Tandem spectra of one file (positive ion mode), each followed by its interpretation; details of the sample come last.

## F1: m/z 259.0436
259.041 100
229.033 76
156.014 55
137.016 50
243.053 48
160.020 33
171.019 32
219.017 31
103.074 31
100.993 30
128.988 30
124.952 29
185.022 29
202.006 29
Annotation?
Mass differences fit CH2O to 229.033. Retention time: 0.3 min.

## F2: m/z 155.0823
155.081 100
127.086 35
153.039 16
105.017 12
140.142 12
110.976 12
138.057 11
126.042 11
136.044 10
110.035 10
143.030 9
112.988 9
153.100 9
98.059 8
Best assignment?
Mass differences fit CO to 127.086. Fragments: 138.057 C7H8NO2+, 127.086 C6H11N2O+. Ion formula probably C7H11N2O2+. Retention time: 0.4 min.

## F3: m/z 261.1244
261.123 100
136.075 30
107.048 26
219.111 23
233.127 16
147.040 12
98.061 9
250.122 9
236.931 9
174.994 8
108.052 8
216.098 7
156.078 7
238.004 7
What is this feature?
Mass differences fit CO to 233.127, C2H2O to 219.111. Peaks explained: 136.075 C8H10NO+, 107.048 C7H7O+. Tentatively cyclo(tyrosyl-prolyl), O=C1NC(Cc2ccc(O)cc2)C(=O)N2CCCC12 or a related isomer (C14H16N2O3, [M+H]+). Likely class: Carboxylic acids and derivatives. Estimated probability 0.56. Retention time: 1.8 min.
Ranked candidates for C14H16N2O3 [M+H]+: cyclo(tyrosyl-prolyl), O=C1NC(Cc2ccc(O)cc2)C(=O)N2CCCC12 56%; not listed 44%

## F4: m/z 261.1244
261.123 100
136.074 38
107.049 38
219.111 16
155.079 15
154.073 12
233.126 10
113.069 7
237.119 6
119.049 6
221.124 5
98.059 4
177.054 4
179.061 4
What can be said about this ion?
Mass differences fit C2H2O to 219.111. Main product ions: 233.126 C13H17N2O2+, 219.111 C12H15N2O2+, 136.074 C8H10NO+, 119.049 C8H7O+, 113.069 C5H9N2O+, 107.049 C7H7O+. Tentatively cyclo(tyrosyl-prolyl), O=C1NC(Cc2ccc(O)cc2)C(=O)N2CCCC12 or a related isomer (C14H16N2O3, [M+H]+). Likely class: Carboxylic acids and derivatives. Estimated probability 0.56. Retention time: 1.9 min.
Ranked candidates for C14H16N2O3 [M+H]+: cyclo(tyrosyl-prolyl), O=C1NC(Cc2ccc(O)cc2)C(=O)N2CCCC12 56%; not listed 44%

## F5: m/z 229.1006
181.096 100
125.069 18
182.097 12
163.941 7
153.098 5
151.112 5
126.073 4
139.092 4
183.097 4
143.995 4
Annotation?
Mass differences fit CH4S to 181.096. Tentatively cyclo(methionylpropyl), CSCCC1NC(=O)C2CCCN2C1=O or a related isomer (C10H16N2O2S, [M+H]+). A better scan would help confirm this. Estimated probability 0.55. Retention time: 2.6 min.
Ranked candidates for C10H16N2O2S [M+H]+: cyclo(methionylpropyl), CSCCC1NC(=O)C2CCCN2C1=O 55%; not listed 45%

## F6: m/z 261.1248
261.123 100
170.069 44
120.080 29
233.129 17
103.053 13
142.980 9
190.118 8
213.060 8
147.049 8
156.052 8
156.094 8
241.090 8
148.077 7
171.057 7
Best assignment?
Mass differences fit CO to 233.129. Fragments: 233.129 C13H17N2O2+, 120.080 C8H10N+, 103.053 C8H7+. Likely formula C14H16N2O3 ([M+H]+, ion C14H17N2O3+). Estimated probability 0.79. Retention time: 3.0 min.
Ranked candidates for C14H16N2O3 [M+H]+: cyclo(Phe-4-Hyp), O=C1C(Cc2ccccc2)N=C(O)C2CC(O)CN12 15%; not listed 85%

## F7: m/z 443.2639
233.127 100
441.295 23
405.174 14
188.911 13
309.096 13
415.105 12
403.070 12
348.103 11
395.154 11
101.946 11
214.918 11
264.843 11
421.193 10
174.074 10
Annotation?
The ion is C22H36N4NaO4+. A better scan would help confirm this. Retention time: 3.4 min.

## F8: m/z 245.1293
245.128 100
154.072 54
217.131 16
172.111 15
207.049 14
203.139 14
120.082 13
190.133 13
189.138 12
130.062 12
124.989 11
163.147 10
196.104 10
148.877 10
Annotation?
Main product ions: 217.131 C13H17N2O+, 172.111 C12H14N+, 120.082 C8H10N+. Tentatively cyclo(L-Phe-D-Pro), O=C1NC(Cc2ccccc2)C(=O)N2CCCC12 or a related isomer (C14H16N2O2, [M+H]+). Retention time: 3.6 min.

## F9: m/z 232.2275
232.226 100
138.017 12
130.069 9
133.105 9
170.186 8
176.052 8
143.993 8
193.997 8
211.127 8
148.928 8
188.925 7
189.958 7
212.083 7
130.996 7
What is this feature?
Ion formula probably C13H30NO2+. A better scan would help confirm this. Retention time: 5.2 min.

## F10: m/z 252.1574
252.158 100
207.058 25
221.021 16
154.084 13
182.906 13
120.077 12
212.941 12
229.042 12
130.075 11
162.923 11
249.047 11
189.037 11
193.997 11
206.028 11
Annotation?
The ion is C12H23NNaO3+. Another ion of the same compound would help confirm this. Retention time: 5.4 min.

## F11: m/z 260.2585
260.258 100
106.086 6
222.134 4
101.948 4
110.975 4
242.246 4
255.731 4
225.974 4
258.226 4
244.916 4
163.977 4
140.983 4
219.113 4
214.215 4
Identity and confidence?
Mass differences fit H2O to 242.246, C2H6O to 214.215. Ion formula probably C15H34NO2+. A better scan would help confirm this. Retention time: 6.5 min.

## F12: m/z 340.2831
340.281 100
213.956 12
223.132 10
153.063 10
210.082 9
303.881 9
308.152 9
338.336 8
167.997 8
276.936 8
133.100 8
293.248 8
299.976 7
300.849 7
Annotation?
Ion formula probably C18H39NNaO3+. Another ion of the same compound would help confirm this. Retention time: 7.2 min.

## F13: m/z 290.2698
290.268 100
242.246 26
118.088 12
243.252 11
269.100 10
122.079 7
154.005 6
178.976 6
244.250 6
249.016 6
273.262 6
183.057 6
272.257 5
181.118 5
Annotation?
Mass differences fit H2O to 272.257. Fragments: 272.257 C16H34NO2+, 242.246 C15H32NO+, 118.088 C5H12NO2+. Ion formula probably C16H36NO3+. Retention time: 7.2 min.

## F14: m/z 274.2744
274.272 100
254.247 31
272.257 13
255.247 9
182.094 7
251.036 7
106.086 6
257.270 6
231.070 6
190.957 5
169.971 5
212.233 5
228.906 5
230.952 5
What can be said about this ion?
Ion formula probably C16H36NO2+. Retention time: 7.2 min.

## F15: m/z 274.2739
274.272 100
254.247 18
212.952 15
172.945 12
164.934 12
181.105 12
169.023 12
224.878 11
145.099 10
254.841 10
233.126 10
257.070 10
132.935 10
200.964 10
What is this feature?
Ion formula probably C16H36NO2+. A better scan would help confirm this. Retention time: 7.4 min.

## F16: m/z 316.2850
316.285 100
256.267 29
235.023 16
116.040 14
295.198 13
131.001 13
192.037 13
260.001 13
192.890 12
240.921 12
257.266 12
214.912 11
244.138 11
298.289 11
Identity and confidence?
Ion formula probably C18H38NO3+. A better scan would help confirm this. Much of the strong signal is not assigned to this ion. Retention time: 7.6 min.

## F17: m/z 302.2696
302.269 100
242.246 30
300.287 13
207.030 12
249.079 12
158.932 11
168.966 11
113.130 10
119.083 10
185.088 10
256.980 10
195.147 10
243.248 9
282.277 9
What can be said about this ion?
Mass differences fit C2H4O2 to 242.246. Ion formula probably C17H36NO3+. Retention time: 7.6 min.

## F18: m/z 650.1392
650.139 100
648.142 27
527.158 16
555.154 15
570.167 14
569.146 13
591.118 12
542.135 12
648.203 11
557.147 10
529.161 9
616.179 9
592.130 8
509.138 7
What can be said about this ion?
Mass differences fit HPO3 to 570.167. Retention time: 7.8 min.

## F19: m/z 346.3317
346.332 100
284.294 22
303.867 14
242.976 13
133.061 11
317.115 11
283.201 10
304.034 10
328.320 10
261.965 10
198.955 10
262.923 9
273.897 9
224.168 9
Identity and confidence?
Mass differences fit H2O to 328.320. Ion formula probably C20H44NO3+. A better scan would help confirm this. Retention time: 8.2 min.

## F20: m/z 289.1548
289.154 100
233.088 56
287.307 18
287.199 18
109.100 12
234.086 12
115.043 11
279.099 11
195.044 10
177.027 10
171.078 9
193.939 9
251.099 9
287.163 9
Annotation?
Mass differences fit C4H8 to 233.088. Ion formula probably C12H27NaO4P+. A better scan would help confirm this. Retention time: 8.9 min.

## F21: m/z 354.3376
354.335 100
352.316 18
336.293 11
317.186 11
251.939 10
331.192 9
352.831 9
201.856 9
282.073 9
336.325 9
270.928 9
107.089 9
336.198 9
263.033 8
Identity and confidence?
Mass differences fit H2O to 336.325. Ion formula probably C22H44NO2+. A better scan would help confirm this. Retention time: 9.0 min.

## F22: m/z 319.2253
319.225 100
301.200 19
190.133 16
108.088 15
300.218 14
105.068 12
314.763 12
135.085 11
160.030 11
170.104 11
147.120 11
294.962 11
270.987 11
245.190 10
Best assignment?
The ion is C20H31O3+. A better scan would help confirm this. Retention time: 9.0 min.

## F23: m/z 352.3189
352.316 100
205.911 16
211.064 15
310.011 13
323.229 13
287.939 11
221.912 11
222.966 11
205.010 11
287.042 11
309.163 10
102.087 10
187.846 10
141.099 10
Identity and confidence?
Ion formula probably C20H43NNaO2+. Another ion of the same compound would help confirm this. Much of the strong signal is not assigned to this ion. Retention time: 9.1 min.

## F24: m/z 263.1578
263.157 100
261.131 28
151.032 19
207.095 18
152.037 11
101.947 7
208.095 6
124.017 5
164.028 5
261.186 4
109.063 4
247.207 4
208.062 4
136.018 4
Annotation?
Mass differences fit C4H8 to 207.095. Ion formula probably C15H23N2S+. A better scan would help confirm this. Retention time: 9.3 min.

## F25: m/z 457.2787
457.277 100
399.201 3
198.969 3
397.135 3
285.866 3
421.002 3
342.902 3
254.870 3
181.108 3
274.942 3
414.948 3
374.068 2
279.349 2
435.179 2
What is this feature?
Ion formula probably C22H42NaO8+. Another ion of the same compound would help confirm this. Retention time: 9.3 min.

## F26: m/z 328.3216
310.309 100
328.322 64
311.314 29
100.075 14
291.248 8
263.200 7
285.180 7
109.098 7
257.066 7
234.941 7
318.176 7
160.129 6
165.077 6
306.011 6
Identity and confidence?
Mass differences fit H2O to 310.309. Assigned ions: 310.309 C20H40NO+, 100.075 C5H10NO+. Likely formula C20H41NO2 ([M+H]+, ion C20H42NO2+). Estimated probability 0.82. Retention time: 9.4 min.

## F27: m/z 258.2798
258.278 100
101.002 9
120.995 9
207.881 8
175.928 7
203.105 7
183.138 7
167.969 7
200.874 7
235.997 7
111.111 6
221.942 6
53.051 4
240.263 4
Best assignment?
Ion formula probably C16H36NO+. A better scan would help confirm this. Retention time: 9.4 min.

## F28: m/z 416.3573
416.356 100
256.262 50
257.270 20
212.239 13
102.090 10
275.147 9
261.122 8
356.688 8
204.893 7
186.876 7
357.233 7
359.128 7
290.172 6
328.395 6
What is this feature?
Formula candidates: C27H46NO2+ 0.48. Retention time: 9.4 min.

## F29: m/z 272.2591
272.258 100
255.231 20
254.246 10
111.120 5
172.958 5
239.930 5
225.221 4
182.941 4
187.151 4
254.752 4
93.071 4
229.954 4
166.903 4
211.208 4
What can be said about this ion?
Mass differences fit NH3 to 255.231, H2O to 254.246. Likely formula C16H33NO2 ([M+H]+, ion C16H34NO2+). Retention time: 9.4 min.

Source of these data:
Sample origin: Streptococcus sobrinus
Mass spectrometer: maXis
Preparation in this study: Biofilm ethyl acetate extraction, then acetonitrile/methanol; UHPLC Kinetex C18 with maXis qTOF, positive ESI, m/z 100-2000, data-dependent MS/MS.
Material: biofilm extract
Dataset: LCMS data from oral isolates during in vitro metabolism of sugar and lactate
